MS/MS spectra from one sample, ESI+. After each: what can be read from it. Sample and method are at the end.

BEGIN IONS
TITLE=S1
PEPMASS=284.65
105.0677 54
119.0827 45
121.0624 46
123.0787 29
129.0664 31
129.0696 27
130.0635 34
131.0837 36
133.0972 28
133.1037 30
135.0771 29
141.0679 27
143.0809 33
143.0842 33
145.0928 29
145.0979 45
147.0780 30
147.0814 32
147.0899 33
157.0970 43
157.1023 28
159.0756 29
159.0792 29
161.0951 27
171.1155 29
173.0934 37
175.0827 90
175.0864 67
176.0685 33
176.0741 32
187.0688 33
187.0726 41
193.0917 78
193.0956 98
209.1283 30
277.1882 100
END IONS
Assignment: Unknown. Retention 7.4 min.

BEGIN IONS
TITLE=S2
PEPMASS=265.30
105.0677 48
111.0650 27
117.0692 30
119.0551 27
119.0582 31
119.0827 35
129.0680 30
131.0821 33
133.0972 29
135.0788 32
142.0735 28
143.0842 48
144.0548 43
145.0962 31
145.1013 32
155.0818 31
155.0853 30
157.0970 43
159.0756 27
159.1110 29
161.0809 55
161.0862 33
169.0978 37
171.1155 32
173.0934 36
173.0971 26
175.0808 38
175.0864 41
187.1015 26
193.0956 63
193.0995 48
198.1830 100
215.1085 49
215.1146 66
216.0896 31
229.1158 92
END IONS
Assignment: Unknown. Retention 7.4 min.

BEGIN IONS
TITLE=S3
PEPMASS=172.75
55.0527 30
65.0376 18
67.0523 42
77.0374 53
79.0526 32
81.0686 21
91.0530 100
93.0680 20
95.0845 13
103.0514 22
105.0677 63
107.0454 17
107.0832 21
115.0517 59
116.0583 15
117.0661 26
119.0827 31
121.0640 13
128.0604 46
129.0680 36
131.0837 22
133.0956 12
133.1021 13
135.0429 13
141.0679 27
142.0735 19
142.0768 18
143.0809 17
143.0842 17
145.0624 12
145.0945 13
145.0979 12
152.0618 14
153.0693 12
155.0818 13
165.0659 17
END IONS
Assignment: Not annotated. Retention 7.4 min.

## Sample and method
Species named by the depositors: Water
Sample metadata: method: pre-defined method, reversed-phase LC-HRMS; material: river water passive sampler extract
